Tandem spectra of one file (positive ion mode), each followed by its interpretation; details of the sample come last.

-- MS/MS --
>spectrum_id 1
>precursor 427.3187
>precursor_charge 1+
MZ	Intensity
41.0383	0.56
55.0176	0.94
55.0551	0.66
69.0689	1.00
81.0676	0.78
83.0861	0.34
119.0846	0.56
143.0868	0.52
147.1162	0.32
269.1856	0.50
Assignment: Tentative composition C28H43O3+. This scan alone may not settle the call. Elutes at 490 s.
Fragment ions: 147.1162 = C11H15+; 119.0846 = C9H11+; 83.0861 = C6H11+; 69.0689 = C5H9+; 55.0551 = C4H7+; 55.0176 = C3H3O+; 41.0383 = C3H5+

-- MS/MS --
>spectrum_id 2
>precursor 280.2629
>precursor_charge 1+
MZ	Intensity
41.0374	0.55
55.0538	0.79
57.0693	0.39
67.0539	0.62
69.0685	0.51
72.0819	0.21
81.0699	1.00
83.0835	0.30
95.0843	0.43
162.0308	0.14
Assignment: Ion formula C18H34NO+; adduct and structure open. Class: Fatty Acyls. This scan alone may not settle the call. Elutes at 488 s.
Fragment ions: 81.0699 = C6H9+; 67.0539 = C5H7+; 57.0693 = C4H9+; 55.0538 = C4H7+

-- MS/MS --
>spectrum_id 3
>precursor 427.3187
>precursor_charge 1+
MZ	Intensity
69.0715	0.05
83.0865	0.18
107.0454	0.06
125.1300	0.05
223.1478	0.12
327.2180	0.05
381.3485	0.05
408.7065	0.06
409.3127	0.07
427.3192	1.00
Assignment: Tentative composition C28H43O3+. This scan alone may not settle the call. Elutes at 490 s.

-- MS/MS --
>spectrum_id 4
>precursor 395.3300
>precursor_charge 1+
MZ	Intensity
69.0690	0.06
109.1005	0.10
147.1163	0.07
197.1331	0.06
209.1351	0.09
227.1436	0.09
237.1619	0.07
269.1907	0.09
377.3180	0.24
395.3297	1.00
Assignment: Tentative composition C28H43O+. Elutes at 493 s.

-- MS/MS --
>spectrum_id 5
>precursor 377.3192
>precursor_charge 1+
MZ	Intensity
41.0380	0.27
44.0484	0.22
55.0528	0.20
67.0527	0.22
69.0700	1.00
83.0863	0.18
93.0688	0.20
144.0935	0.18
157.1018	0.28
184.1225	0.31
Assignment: Ion formula C28H41+; adduct and structure open. Class: Steroids and steroid derivatives. This scan alone may not settle the call. Elutes at 485 s.
Fragment ions: 157.1018 = C12H13+; 144.0935 = C11H12+•; 83.0863 = C6H11+; 69.0700 = C5H9+; 41.0380 = C3H5+

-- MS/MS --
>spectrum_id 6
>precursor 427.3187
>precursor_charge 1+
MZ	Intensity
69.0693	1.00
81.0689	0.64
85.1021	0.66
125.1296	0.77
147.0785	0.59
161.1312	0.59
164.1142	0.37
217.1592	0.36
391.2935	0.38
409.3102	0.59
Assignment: Tentative composition C28H43O3+. This scan alone may not settle the call. Elutes at 490 s.

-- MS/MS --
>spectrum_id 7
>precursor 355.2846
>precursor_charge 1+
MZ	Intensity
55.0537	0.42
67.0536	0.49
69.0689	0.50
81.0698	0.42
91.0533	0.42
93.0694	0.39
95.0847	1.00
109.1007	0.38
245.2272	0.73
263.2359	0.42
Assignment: Likely formula C21H38O4 ([M+H]+, ion C21H39O4+). Elutes at 498 s.
Fragment ions: 263.2359 = C18H31O+ (loss of C3H8O3); 109.1007 = C8H13+; 95.0847 = C7H11+; 93.0694 = C7H9+; 91.0533 = C7H7+; 81.0698 = C6H9+; 69.0689 = C5H9+; 67.0536 = C5H7+; 55.0537 = C4H7+

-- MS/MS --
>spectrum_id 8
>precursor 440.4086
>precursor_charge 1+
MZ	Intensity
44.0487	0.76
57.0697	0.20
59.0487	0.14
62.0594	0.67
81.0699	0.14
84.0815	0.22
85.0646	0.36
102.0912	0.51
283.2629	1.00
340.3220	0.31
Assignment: Likely formula C27H53NO3 ([M+H]+, ion C27H54NO3+). Elutes at 484 s.
Fragment ions: 283.2629 = C18H35O2+; 102.0912 = C5H12NO+; 85.0646 = C5H9O+; 84.0815 = C5H10N+; 81.0699 = C6H9+; 62.0594 = C2H8NO+; 59.0487 = C3H7O+; 57.0697 = C4H9+; 44.0487 = C2H6N+

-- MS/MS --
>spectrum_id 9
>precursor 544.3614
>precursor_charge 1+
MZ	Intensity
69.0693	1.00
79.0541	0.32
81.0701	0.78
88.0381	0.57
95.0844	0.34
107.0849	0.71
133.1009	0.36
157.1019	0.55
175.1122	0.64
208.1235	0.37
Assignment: Small ions: 133.1009 C10H13+, 81.0701 C6H9+, 79.0541 C6H7+, 69.0693 C5H9+. No formula scored well. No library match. Elutes at 486 s.

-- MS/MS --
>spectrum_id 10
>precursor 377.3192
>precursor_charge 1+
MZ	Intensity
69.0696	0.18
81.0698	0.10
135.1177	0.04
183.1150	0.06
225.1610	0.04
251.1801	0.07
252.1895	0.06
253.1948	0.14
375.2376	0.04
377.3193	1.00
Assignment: Ion formula C28H41+; adduct and structure open. Class: Steroids and steroid derivatives. This scan alone may not settle the call. Elutes at 485 s.
Fragment ions: 377.3193 = precursor; 253.1948 = C19H25+; 251.1801 = C19H23+; 135.1177 = C10H15+; 81.0698 = C6H9+; 69.0696 = C5H9+

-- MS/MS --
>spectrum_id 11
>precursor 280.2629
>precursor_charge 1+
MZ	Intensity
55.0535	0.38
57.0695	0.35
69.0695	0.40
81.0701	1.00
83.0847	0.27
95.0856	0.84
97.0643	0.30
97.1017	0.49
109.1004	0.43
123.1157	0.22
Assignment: A weak lead: FA 18:2 amide, C18H33NO, [M+H]+. Elutes at 492 s.
Fragment ions: 109.1004 = C8H13+; 97.1017 = C7H13+; 97.0643 = C6H9O+; 95.0856 = C7H11+; 83.0847 = C6H11+; 81.0701 = C6H9+; 69.0695 = C5H9+; 57.0695 = C4H9+; 55.0535 = C4H7+

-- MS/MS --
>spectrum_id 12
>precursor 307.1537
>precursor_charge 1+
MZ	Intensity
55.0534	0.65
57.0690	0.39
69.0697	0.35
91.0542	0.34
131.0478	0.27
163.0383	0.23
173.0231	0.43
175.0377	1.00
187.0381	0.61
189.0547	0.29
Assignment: Tentative composition C17H23O5+. This scan alone may not settle the call. Elutes at 497 s.

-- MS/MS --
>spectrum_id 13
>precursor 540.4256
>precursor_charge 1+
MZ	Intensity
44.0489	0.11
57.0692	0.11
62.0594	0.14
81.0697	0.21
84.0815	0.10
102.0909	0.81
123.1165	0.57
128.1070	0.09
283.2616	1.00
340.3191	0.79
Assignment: Likely formula C31H57NO6 ([M+H]+, ion C31H58NO6+). Class: Fatty Acyls. Elutes at 498 s.
Fragment ions: 128.1070 = C7H14NO+; 123.1165 = C9H15+; 102.0909 = C5H12NO+; 84.0815 = C5H10N+; 81.0697 = C6H9+; 62.0594 = C2H8NO+; 57.0692 = C4H9+; 44.0489 = C2H6N+
Possible structures for C31H57NO6 [M+H]+ (probability): CCCCCCCCCCCCCCCC(=O)OCCN1C(C)(C)CC(OC(=O)CCC(=O)O)CC1(C)C (in silico) (0.23); other (0.77)

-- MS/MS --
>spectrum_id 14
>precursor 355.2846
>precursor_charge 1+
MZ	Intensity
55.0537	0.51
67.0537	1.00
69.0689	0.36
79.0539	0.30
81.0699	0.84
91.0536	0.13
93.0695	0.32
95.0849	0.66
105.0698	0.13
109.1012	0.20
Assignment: Likely formula C21H38O4 ([M+H]+, ion C21H39O4+). Elutes at 494 s.
Fragment ions: 109.1012 = C8H13+; 105.0698 = C8H9+; 95.0849 = C7H11+; 93.0695 = C7H9+; 91.0536 = C7H7+; 81.0699 = C6H9+; 79.0539 = C6H7+; 69.0689 = C5H9+; 67.0537 = C5H7+; 55.0537 = C4H7+

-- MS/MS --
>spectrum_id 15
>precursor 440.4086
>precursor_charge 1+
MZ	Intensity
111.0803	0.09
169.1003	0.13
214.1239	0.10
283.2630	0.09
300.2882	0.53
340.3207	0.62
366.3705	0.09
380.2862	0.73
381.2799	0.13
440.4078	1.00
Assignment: Tentative composition C27H54NO3+. This scan alone may not settle the call. Elutes at 489 s.

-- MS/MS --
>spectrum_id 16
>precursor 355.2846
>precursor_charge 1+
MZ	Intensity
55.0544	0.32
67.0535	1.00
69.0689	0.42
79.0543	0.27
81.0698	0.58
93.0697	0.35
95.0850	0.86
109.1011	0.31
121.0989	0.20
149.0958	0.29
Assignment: Likely formula C21H38O4 ([M+H]+, ion C21H39O4+). Elutes at 498 s.
Fragment ions: 149.0958 = C10H13O+; 109.1011 = C8H13+; 95.0850 = C7H11+; 93.0697 = C7H9+; 81.0698 = C6H9+; 79.0543 = C6H7+; 69.0689 = C5H9+; 67.0535 = C5H7+; 55.0544 = C4H7+

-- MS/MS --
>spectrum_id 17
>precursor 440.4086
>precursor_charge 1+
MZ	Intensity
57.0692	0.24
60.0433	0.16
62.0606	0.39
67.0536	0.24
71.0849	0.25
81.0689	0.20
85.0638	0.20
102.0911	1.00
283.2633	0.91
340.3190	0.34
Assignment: Likely formula C27H53NO3 ([M+H]+, ion C27H54NO3+). This scan alone may not settle the call. Elutes at 489 s.
Fragment ions: 283.2633 = C18H35O2+; 102.0911 = C5H12NO+; 85.0638 = C5H9O+; 81.0689 = C6H9+; 71.0849 = C5H11+; 67.0536 = C5H7+; 62.0606 = C2H8NO+; 57.0692 = C4H9+
Possible structures for C27H53NO3 [M+H]+ (probability): CCCCCCCCCCCCCCCC(=O)OCCN1C(C)(C)CC(O)CC1(C)C (in silico) (0.16); other (0.84)

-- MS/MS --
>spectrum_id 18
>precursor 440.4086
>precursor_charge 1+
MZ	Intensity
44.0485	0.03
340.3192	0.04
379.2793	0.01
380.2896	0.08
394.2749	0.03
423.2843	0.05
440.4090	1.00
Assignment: Tentative composition C27H54NO3+. This scan alone may not settle the call. Elutes at 488 s.

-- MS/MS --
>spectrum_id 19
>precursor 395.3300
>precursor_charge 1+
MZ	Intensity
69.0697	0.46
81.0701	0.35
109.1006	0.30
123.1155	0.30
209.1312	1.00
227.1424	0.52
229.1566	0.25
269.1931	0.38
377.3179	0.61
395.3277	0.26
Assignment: Tentative composition C28H43O+. This scan alone may not settle the call. Elutes at 493 s.

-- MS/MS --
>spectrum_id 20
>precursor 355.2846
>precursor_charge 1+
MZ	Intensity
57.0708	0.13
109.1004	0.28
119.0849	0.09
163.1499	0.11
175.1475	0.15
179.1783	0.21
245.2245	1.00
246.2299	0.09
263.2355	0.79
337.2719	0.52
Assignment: Ion formula C21H39O4+; adduct and structure open. Elutes at 498 s.

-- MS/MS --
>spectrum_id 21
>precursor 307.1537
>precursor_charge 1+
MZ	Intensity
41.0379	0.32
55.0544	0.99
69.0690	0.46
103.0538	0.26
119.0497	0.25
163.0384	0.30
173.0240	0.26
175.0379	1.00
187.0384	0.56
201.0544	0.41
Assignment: Tentative composition C17H23O5+. This scan alone may not settle the call. Elutes at 485 s.
Fragment ions: 175.0379 = C10H7O3+; 163.0384 = C9H7O3+; 119.0497 = C8H7O+; 103.0538 = C8H7+; 69.0690 = C5H9+; 55.0544 = C4H7+; 41.0379 = C3H5+

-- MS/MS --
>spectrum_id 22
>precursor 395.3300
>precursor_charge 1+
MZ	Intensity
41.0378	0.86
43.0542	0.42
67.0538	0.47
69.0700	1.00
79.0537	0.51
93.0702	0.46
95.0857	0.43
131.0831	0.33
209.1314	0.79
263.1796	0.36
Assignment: Tentative composition C28H43O+. This scan alone may not settle the call. Elutes at 493 s.
Fragment ions: 209.1314 = C16H17+; 95.0857 = C7H11+; 93.0702 = C7H9+; 79.0537 = C6H7+; 69.0700 = C5H9+; 67.0538 = C5H7+; 43.0542 = C3H7+; 41.0378 = C3H5+
Possible structures for C28H42O [M+H]+ (probability): 24-methylcholesta-5,7,14,22-tetraen-3beta-ol, CC(C)C(C)C=CC(C)C1CC=C2C3=CC=C4CC(O)CCC4(C)C3CCC21C (0.09); (3beta,22E,24R)-Ergosta-4,6,8(14),22-tetraen-3-ol, CC(C)C(C)C=CC(C)C1CCC2=C3C=CC4=CC(O)CCC4(C)C3CCC21C (0.03); CC(C)=CCCC(C)C1CCC2C3C=CC4=CC(=O)CCC4(C)C3CCCC12C (0.03); other (0.85)

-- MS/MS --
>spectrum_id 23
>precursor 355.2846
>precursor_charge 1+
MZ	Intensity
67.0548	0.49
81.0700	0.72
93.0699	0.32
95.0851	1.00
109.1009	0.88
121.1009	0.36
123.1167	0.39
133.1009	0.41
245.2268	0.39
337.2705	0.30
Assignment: Likely formula C21H38O4 ([M+H]+, ion C21H39O4+). Elutes at 499 s.
Fragment ions: 245.2268 = C18H29+; 133.1009 = C10H13+; 123.1167 = C9H15+; 121.1009 = C9H13+; 109.1009 = C8H13+; 95.0851 = C7H11+; 93.0699 = C7H9+; 81.0700 = C6H9+; 67.0548 = C5H7+

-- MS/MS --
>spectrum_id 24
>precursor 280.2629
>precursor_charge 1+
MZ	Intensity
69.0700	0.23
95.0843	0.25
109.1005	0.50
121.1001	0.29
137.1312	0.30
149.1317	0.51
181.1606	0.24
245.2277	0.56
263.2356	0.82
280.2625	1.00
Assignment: Ion formula C18H34NO+; adduct and structure open. Elutes at 492 s.

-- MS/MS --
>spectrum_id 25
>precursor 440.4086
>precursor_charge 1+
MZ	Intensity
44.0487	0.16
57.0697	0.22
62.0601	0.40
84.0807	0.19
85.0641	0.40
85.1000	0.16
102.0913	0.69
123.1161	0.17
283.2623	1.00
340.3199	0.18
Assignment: Likely formula C27H53NO3 ([M+H]+, ion C27H54NO3+). Elutes at 486 s.
Fragment ions: 340.3199 = C21H42NO2+; 283.2623 = C18H35O2+; 123.1161 = C9H15+; 102.0913 = C5H12NO+; 85.0641 = C5H9O+; 84.0807 = C5H10N+; 62.0601 = C2H8NO+; 57.0697 = C4H9+; 44.0487 = C2H6N+

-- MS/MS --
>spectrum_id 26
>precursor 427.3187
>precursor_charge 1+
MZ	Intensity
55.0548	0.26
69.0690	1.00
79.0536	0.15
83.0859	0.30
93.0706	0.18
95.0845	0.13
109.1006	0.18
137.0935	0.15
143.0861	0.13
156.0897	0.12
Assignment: Tentative composition C28H43O3+. This scan alone may not settle the call. Elutes at 488 s.
Fragment ions: 143.0861 = C11H11+; 109.1006 = C8H13+; 93.0706 = C7H9+; 83.0859 = C6H11+; 79.0536 = C6H7+; 69.0690 = C5H9+; 55.0548 = C4H7+

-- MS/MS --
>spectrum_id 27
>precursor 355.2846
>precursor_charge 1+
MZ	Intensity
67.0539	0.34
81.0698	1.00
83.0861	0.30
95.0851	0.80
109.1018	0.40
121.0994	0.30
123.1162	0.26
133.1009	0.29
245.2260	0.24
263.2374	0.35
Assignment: Likely formula C21H38O4 ([M+H]+, ion C21H39O4+). Elutes at 495 s.
Fragment ions: 263.2374 = C18H31O+ (loss of C3H8O3); 245.2260 = C18H29+; 133.1009 = C10H13+; 123.1162 = C9H15+; 109.1018 = C8H13+; 95.0851 = C7H11+; 83.0861 = C6H11+; 81.0698 = C6H9+; 67.0539 = C5H7+

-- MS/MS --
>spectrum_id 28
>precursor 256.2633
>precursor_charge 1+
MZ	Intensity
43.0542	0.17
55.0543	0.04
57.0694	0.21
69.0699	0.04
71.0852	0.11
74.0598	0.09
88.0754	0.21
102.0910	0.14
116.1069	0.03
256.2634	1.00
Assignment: [M+H]+ of C16H33NO; probably Palmitamide, CCCCCCCCCCCCCCCC(N)=O or a near isomer. Class: Fatty Acyls. Elutes at 499 s.
Fragment ions: 256.2634 = precursor; 116.1069 = C6H14NO+; 102.0910 = C5H12NO+; 88.0754 = C4H10NO+; 74.0598 = C3H8NO+; 71.0852 = C5H11+; 69.0699 = C5H9+; 57.0694 = C4H9+; 55.0543 = C4H7+; 43.0542 = C3H7+
Possible structures for C16H33NO [M+H]+ (probability): Palmitamide, CCCCCCCCCCCCCCCC(N)=O (0.85); other (0.15)

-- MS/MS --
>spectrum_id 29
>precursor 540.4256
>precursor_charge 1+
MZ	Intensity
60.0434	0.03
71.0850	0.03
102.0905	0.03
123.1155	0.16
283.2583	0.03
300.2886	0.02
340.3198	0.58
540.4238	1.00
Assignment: Likely formula C31H57NO6 ([M+H]+, ion C31H58NO6+). Class: Fatty Acyls. This scan alone may not settle the call. Elutes at 497 s.
Fragment ions: 540.4238 = precursor; 340.3198 = C21H42NO2+; 300.2886 = C18H38NO2+; 102.0905 = C5H12NO+; 71.0850 = C5H11+; 60.0434 = C2H6NO+
Possible structures for C31H57NO6 [M+H]+ (probability): CCCCCCCCCCCCCCCC(=O)OCCN1C(C)(C)CC(OC(=O)CCC(=O)O)CC1(C)C (in silico) (0.20); other (0.80)

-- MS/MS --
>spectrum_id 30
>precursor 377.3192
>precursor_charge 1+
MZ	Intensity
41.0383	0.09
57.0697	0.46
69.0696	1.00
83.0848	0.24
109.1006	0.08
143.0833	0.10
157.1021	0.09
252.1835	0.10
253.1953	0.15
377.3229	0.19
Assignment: Ion formula C28H41+; adduct and structure open. Class: Steroids and steroid derivatives. This scan alone may not settle the call. Elutes at 483 s.
Fragment ions: 377.3229 = precursor; 253.1953 = C19H25+; 157.1021 = C12H13+; 109.1006 = C8H13+; 83.0848 = C6H11+; 69.0696 = C5H9+; 57.0697 = C4H9+; 41.0383 = C3H5+

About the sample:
Source: Penicillium atrosanguineum
Mass spectrometer: 6545 Q-TOF LC/MS
Preparation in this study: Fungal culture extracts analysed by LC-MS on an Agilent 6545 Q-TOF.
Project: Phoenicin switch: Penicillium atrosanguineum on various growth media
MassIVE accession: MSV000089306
